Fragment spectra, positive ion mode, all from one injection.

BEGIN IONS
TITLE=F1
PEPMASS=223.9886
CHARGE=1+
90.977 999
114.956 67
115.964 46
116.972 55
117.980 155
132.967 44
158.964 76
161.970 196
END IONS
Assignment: Reads as inorganic or metal-containing ion. (p = 0.80). Elutes at 548 s.

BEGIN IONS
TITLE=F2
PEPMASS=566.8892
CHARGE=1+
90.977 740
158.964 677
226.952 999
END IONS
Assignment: Reads as inorganic or metal-containing ion. (p = 0.80). Elutes at 551 s.

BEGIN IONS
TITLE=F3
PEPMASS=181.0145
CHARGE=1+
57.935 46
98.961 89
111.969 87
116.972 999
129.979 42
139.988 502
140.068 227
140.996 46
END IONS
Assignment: Reads as inorganic or metal-containing ion. (p = 0.80). Elutes at 542 s.

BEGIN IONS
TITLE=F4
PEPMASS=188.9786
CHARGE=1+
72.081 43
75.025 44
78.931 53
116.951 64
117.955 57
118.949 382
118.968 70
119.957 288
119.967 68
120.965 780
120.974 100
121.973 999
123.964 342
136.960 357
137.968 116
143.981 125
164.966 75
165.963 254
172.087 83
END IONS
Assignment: Reads as inorganic or metal-containing ion. (p = 0.80). Elutes at 546 s.

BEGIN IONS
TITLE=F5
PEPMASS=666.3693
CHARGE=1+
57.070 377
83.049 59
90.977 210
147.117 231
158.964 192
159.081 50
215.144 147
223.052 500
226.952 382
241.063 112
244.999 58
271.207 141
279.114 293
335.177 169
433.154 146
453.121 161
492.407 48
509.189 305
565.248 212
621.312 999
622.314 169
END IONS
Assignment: Neutral losses: C2H7N to 621.312. Small ions: 147.117 C11H15+, 83.049 C5H7O+, 57.070 C4H9+. Elutes at 541 s.

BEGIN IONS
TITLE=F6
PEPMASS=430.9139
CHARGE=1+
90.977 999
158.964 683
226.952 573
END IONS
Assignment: Probably not a sample metabolite as such: salt cluster ion, C6H6O12Na7+. (p = 0.84). Elutes at 539 s.

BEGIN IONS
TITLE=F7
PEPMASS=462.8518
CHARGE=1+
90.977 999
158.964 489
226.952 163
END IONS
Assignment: Probably not a sample metabolite as such: salt cluster ion, C4H8O10Cl2Na6K+. (p = 0.87). Elutes at 547 s.

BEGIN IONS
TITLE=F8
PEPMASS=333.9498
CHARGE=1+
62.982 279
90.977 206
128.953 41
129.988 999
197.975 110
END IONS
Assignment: Reads as inorganic or metal-containing ion. (p = 0.80). Elutes at 543 s.

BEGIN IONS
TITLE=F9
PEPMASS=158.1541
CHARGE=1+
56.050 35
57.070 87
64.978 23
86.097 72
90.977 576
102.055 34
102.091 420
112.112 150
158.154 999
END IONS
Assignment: Ion C9H20NO+, likely [M+H]+ of C9H19NO; structure open. (p = 0.90). Elutes at 549 s.
Annotated peaks: 56.050 C3H6N+ | 57.070 C4H9+ | 86.097 C5H12N+ | 102.091 C5H12NO+ | 112.112 C7H14N+ | 158.154 C9H20NO+ (precursor)

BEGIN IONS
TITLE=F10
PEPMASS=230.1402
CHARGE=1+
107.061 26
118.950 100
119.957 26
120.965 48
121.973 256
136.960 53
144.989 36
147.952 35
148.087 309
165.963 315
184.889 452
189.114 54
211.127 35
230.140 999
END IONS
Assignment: Ion formula C12H16N5+; adduct and structure open. A better scan would help confirm this. Elutes at 541 s.

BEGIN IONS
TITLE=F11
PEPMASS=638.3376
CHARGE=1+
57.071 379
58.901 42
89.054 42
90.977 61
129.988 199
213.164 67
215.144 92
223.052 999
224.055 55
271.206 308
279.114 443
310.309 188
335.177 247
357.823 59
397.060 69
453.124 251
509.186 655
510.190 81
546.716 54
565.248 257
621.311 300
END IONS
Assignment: [M+NH4]+ of C33H50O7P2; best candidate, uncertain: CC(C)(C)c1ccc(OP2OCC3(CO2)COP(=O)(Oc2ccc(C(C)(C)C)cc2C(C)(C)C)OC3)c(C(C)(C)C)c1. (p = 0.52). Elutes at 542 s.
Ranked candidates for C33H50O7P2 [M+NH4]+: CC(C)(C)c1ccc(OP2OCC3(CO2)COP(=O)(Oc2ccc(C(C)(C)C)cc2C(C)(C)C)OC3)c(C(C)(C)C)c1: 52% | not listed: 48%
Annotated peaks: 57.071 C4H9+ | 213.164 C16H21+ | 215.144 C15H19O+ | 223.052 C11H12O3P+ | 271.206 C19H27O+ | 279.114 C15H20O3P+ | 335.177 C19H28O3P+ | 397.060 C17H19O7P2+ | 453.124 C21H27O7P2+ | 509.186 C25H35O7P2+ | 565.248 C29H43O7P2+ | 621.311 C33H51O7P2+

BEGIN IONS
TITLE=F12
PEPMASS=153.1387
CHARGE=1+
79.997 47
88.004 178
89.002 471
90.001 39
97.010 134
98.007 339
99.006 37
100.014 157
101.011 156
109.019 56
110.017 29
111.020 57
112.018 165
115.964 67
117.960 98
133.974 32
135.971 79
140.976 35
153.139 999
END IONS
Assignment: Tentative composition C9H17N2+. Another ion of the same compound would help confirm this. Much of the strong signal is not assigned to this ion. Elutes at 543 s.

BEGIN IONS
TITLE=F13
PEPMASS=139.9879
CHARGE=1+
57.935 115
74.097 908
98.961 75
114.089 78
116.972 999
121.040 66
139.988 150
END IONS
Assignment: Reads as inorganic or metal-containing ion. A better scan would help confirm this. (p = 0.78). Elutes at 545 s.

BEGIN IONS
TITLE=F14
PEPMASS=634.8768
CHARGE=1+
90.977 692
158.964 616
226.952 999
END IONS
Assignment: Reads as inorganic or metal-containing ion. (p = 0.80). Elutes at 541 s.

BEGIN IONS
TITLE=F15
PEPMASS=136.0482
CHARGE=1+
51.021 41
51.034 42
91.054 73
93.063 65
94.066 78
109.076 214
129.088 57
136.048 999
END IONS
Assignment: Ion formula C4H7N3NaO+; adduct and structure open. Another ion of the same compound would help confirm this. Elutes at 538 s.
